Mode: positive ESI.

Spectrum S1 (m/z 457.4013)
(380.317,5)
(158.082,12)
(135.115,4)
(116.070,87) C5H10NO2+
(114.090,4) C6H12NO+
(114.055,3)
(112.076,13) C6H10NO+
(99.044,5) C5H7O2+
(98.059,4) C5H8NO+
(97.101,6) C7H13+
(96.044,5) C5H6NO+
(88.075,12) C4H10NO+
(83.085,14) C6H11+
(79.054,4)
(74.023,20) C2H4NO2+
(72.080,8) C4H10N+
(71.086,3)
(71.048,34) C4H7O+
(70.064,100) C4H8N+
(69.069,11) C5H9+
(67.053,4) C5H7+
(60.080,24) C3H10N+
(60.044,4) C2H6NO+
(57.069,18) C4H9+
(55.054,16) C4H7+
(44.049,6) C2H6N+
(43.053,12) C3H7+
(43.017,7) C2H3O+
Interpretation: Best ion formula, uncertain: C26H53N2O4+. (p = 0.56). It comes off at 7.0 min.

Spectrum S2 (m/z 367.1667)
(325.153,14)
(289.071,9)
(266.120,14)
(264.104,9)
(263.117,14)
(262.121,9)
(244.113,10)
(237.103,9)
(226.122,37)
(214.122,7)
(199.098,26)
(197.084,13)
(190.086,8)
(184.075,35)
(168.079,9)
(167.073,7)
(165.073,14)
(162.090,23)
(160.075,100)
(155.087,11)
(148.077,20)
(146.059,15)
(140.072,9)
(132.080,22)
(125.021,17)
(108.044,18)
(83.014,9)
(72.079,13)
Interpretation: Mass differences fit C2H2O to 325.153. By mass alone: 132.080 C9H10N+, 72.079 C4H10N+. Formula: undetermined. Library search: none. It comes off at 6.8 min.

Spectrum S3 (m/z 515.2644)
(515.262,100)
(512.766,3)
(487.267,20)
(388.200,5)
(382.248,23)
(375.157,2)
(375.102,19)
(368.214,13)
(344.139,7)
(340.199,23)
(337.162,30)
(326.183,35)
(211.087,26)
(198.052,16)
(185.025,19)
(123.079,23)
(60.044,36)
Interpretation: Mass differences fit CO to 487.267. By mass alone: 60.044 C2H6NO+. Formula: undetermined. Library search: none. It comes off at 6.8 min.

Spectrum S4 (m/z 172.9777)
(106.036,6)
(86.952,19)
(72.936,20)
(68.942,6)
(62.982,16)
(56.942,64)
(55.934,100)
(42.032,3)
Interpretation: Likely inorganic or metal-containing ion. (p = 0.80). It comes off at 6.5 min.

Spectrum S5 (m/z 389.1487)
(389.148,72) C21H22N2NaO4+ (precursor)
(371.135,59) C21H20N2NaO3+ loss of H2O
(347.134,19) C19H20N2NaO3+ loss of C2H2O
(306.129,34)
(294.278,21)
(226.129,11)
(214.048,14)
(178.013,26)
(127.841,4)
(111.079,51) C7H11O+
(95.085,12) C7H11+
(81.070,26) C6H9+
(69.069,15) C5H9+
(60.044,100) C2H6NO+
Interpretation: Likely formula C21H22N2O4 ([M+Na]+, ion C21H22N2NaO4+). Another ion of the same compound would help confirm this. (p = 0.78). It comes off at 6.7 min.

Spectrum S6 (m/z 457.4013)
(457.400,100) C26H53N2O4+ (precursor)
(439.806,1)
(398.326,23) C23H44NO4+ loss of C3H9N
(380.316,7) C23H42NO3+ loss of C3H11NO
(257.210,1)
(158.080,6) C7H12NO3+
(116.070,12) C5H10NO2+
(88.038,1)
(71.048,1) C4H7O+
(70.065,6) C4H8N+
(67.054,1) C5H7+
(60.080,3) C3H10N+
Interpretation: Ion formula C26H53N2O4+; adduct and structure open. This scan alone may not settle the call. (p = 0.93). It comes off at 7.0 min.

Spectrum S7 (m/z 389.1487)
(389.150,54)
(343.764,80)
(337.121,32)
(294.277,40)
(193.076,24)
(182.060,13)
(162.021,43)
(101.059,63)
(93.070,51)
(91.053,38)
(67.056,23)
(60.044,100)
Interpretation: By mass alone: 93.070 C7H9+, 60.044 C2H6NO+. Formula: undetermined. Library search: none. It comes off at 6.8 min.

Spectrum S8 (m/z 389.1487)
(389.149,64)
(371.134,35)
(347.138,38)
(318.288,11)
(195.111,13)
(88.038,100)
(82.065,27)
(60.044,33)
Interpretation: Mass differences fit H2O to 371.134. By mass alone: 82.065 C5H8N+, 60.044 C2H6NO+. Formula: undetermined. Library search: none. It comes off at 6.7 min.

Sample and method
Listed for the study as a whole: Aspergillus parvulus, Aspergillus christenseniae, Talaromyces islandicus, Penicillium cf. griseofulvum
Acquired on: 6545 Q-TOF LC/MS
Title: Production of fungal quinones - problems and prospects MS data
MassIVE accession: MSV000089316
